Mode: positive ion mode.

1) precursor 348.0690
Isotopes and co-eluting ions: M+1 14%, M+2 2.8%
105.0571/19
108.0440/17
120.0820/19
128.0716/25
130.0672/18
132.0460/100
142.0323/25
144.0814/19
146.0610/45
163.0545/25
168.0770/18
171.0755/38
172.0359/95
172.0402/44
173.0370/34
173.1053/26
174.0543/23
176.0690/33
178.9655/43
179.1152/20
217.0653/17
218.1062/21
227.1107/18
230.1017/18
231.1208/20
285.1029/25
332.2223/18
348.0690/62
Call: Losses from the precursor: C6H8O6 to 172.0359. Ion formula probably C14H15NNaO8+. This scan alone may not settle the call. It comes off at 2.0 min. Collision energy 15.

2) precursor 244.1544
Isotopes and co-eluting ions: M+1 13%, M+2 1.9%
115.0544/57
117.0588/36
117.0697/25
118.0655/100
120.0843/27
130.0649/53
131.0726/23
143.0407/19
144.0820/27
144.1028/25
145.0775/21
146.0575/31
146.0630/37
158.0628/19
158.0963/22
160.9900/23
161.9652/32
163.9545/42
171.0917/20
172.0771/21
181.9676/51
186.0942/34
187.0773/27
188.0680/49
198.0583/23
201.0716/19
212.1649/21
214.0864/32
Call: Ion formula probably C12H22NO4+. This scan alone may not settle the call. Much of the strong signal is not assigned to this ion. It comes off at 2.1 min. Collision energy 15.

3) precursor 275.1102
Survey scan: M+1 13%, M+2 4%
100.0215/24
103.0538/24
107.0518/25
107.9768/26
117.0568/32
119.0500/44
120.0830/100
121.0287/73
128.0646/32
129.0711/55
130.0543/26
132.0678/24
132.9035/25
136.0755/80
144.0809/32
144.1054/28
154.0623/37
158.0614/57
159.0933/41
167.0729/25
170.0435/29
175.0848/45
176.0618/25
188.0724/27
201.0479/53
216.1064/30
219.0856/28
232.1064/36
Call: Losses from the precursor: HNCO to 232.1064. Fragments with one fitting formula: 129.0711 C10H9+. It comes off at 1.7 min. Collision energy 15.

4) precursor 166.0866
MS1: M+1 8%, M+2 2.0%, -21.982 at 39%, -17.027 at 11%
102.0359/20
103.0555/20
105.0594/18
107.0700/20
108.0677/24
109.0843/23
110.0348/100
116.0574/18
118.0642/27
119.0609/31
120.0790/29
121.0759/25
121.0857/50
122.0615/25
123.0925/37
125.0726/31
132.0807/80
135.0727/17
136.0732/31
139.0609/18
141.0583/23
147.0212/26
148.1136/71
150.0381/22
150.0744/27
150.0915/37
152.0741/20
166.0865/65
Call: Main product ions: 122.0615 C7H8NO+, 118.0642 C8H8N+, 103.0555 C8H7+. Ion formula probably C9H12NO2+. It comes off at 1.8 min. Collision energy 15.

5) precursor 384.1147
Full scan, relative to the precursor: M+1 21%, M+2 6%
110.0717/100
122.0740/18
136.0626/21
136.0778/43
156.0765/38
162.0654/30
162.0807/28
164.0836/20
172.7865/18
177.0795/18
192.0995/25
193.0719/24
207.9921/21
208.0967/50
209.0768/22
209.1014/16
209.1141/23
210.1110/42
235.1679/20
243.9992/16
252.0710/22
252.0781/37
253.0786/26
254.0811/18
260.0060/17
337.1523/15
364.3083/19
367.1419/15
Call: Losses from the precursor: C5H8O4 to 252.0710. Tentatively S-N6-succinyladenosine, O=C(O)CC(Nc1ncnc2c1ncn2C1OC(CO)C(O)C1O)C(=O)O (C14H17N5O8, [M+H]+). This scan alone may not settle the call. Estimated probability 0.70. It comes off at 1.8 min. Collision energy 15.
Ranked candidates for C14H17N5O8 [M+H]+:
- S-N6-succinyladenosine, O=C(O)CC(Nc1ncnc2c1ncn2C1OC(CO)C(O)C1O)C(=O)O, p=0.70
- none of these, p=0.30

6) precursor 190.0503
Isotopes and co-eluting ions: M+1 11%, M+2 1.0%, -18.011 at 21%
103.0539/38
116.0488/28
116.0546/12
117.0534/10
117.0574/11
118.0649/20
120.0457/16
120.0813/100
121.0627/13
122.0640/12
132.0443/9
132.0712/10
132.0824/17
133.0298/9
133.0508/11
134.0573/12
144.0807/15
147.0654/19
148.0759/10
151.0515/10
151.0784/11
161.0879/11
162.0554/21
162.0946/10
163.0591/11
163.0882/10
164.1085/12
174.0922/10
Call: Losses from the precursor: CO to 162.0554. Ion formula probably C10H8NO3+. Much of the strong signal is not assigned to this ion. It comes off at 2.1 min. Collision energy 15.

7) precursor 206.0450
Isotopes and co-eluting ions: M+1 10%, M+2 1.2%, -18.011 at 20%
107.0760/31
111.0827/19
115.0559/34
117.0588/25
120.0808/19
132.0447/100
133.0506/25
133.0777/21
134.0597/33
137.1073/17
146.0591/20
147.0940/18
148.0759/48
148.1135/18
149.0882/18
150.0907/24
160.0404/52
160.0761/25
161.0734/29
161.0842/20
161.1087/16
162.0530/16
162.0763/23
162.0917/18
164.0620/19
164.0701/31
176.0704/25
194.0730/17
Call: Losses from the precursor: CH2O2 to 160.0404, C2H2O3 to 132.0447. Peaks explained: 160.0404 C9H6NO2+, 134.0597 C8H8NO+, 132.0447 C8H6NO+. Ion formula probably C10H8NO4+. Much of the strong signal is not assigned to this ion. It comes off at 1.9 min. Collision energy 15.

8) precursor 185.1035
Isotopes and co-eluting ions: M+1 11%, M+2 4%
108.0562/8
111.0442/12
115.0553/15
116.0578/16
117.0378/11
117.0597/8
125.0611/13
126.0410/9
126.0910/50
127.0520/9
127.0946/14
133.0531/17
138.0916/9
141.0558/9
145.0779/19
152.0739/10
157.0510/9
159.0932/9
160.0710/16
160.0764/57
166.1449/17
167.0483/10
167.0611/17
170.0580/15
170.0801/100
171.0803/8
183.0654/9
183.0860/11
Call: Ion formula probably C7H13N4O2+. This scan alone may not settle the call. Much of the strong signal is not assigned to this ion. It comes off at 1.9 min. Collision energy 15.

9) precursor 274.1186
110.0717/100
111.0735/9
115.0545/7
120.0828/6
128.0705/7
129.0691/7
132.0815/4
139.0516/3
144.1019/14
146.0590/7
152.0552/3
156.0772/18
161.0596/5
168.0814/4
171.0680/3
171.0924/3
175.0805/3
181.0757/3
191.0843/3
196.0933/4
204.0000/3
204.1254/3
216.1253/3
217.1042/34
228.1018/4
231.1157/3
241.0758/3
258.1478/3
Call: C14H16N3O3+; most likely C14H15N3O3 as [M+H]+. No structure assigned. This scan alone may not settle the call. Estimated probability 0.92. It comes off at 2.0 min. Collision energy 15.
Ranked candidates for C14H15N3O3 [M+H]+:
- O=C(Cc1ccccc1)NC(Cc1cnc[nH]1)C(=O)O, p=0.45
- none of these, p=0.55

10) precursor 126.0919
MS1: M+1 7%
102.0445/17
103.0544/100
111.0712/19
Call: Ion formula probably C7H12NO+. This scan alone may not settle the call. Much of the strong signal is not assigned to this ion. It comes off at 2.0 min. Collision energy 15.

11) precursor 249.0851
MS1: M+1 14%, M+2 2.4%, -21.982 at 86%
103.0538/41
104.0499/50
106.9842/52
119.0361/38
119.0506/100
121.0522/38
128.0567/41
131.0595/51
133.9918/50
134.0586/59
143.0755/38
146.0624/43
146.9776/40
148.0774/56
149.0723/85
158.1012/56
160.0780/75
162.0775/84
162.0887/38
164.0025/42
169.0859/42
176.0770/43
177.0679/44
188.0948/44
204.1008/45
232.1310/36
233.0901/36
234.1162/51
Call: Ion formula probably C10H14N2NaO4+. This scan alone may not settle the call. It comes off at 1.8 min. Collision energy 15.

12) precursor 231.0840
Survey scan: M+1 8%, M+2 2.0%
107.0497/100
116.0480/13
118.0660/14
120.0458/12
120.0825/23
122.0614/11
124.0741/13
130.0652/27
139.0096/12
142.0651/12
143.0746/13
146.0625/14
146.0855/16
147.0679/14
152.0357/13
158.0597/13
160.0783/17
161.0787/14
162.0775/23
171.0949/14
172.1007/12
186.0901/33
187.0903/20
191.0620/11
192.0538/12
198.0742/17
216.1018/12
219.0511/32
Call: Unknown. It comes off at 1.8 min. Collision energy 15.

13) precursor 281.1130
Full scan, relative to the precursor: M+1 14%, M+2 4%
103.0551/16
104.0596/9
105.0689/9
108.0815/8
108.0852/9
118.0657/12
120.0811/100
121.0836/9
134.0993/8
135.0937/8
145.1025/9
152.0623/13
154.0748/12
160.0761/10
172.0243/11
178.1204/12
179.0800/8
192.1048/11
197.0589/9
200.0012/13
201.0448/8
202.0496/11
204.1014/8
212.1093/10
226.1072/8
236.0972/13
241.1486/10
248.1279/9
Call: C13H17N2O5+; most likely C13H16N2O5 as [M+H]+. No structure assigned. This scan alone may not settle the call. Estimated probability 0.74. It comes off at 2.1 min. Collision energy 15.
Ranked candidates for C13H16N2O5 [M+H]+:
- H-phe-asp-oh, NC(Cc1ccccc1)C(=O)NC(CC(=O)O)C(=O)O, p=0.31
- Asp-Phe, NC(CC(=O)O)C(=O)NC(Cc1ccccc1)C(=O)O, p=0.04
- none of these, p=0.65

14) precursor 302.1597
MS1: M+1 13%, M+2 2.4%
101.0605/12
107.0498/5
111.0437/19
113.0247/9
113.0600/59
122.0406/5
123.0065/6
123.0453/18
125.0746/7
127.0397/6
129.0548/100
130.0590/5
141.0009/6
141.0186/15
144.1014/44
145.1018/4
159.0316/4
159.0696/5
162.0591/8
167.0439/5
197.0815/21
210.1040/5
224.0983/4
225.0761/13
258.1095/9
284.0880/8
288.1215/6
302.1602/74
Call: Ion formula probably C14H24NO6+. This scan alone may not settle the call. Estimated probability 0.79. It comes off at 1.8 min. Collision energy 15.

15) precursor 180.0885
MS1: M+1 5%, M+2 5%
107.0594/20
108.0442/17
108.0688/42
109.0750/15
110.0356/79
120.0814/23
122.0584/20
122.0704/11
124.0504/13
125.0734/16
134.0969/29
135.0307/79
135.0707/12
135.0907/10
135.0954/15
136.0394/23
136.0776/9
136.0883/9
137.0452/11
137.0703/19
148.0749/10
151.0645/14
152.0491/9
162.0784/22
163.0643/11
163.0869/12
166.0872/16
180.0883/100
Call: Losses from the precursor: H2O to 162.0784, C2H7N to 135.0307. Peaks explained: 162.0784 C7H8N5+, 137.0452 C5H5N4O+, 135.0307 C5H3N4O+, 124.0504 C5H6N3O+, 110.0356 C4H4N3O+, 107.0594 C6H7N2+. C7H10N5O+; most likely C7H9N5O as [M+H]+. No structure assigned. Estimated probability 0.71. It comes off at 1.8 min. Collision energy 15.
Ranked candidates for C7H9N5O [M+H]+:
- CN(C)c1nc2nc[nH]c2c(=O)[nH]1, p=0.20
- none of these, p=0.80

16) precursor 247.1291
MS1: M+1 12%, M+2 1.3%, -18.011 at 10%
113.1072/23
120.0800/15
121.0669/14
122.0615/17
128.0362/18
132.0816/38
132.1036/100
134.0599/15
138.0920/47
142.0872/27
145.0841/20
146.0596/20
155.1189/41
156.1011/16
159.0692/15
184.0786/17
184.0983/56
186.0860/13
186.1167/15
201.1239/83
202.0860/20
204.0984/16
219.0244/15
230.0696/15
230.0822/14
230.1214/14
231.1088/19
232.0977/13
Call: Losses from the precursor: CH2O2 to 201.1239. Ion formula probably C10H19N2O5+. This scan alone may not settle the call. Estimated probability 0.69. It comes off at 2.0 min. Collision energy 15.

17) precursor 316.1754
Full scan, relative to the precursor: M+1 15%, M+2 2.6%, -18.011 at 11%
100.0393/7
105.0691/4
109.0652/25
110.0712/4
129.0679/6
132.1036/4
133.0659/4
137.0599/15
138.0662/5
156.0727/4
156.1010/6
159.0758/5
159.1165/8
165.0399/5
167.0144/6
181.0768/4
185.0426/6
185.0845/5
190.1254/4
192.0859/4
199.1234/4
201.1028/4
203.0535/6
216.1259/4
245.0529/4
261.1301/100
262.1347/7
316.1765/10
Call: Ion formula probably C15H26NO6+. This scan alone may not settle the call. Much of the strong signal is not assigned to this ion. It comes off at 2.0 min. Collision energy 15.

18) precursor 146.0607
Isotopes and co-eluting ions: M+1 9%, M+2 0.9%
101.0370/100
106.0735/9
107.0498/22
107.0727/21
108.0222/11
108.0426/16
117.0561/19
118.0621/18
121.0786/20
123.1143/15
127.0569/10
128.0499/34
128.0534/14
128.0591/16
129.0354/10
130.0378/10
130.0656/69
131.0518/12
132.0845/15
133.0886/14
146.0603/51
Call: Losses from the precursor: H2O to 128.0499. Fragments: 128.0499 C9H6N+, 107.0498 C7H7O+. Ion formula probably C9H8NO+. Much of the strong signal is not assigned to this ion. It comes off at 2.0 min. Collision energy 15.

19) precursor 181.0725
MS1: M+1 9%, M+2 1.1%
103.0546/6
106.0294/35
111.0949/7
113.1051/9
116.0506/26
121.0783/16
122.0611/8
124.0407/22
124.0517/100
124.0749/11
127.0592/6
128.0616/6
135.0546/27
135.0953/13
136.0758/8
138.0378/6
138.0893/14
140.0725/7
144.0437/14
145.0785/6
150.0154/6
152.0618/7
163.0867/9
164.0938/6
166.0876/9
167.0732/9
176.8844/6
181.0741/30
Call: Ion formula probably C7H9N4O2+. This scan alone may not settle the call. Estimated probability 0.83. It comes off at 2.0 min. Collision energy 15.
Ranked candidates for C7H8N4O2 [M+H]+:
- Theophylline, Cn1c(=O)c2[nH]cnc2n(C)c1=O, p=0.14
- none of these, p=0.86

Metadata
Mass spectrometer: Waters SYNAPT G2-S
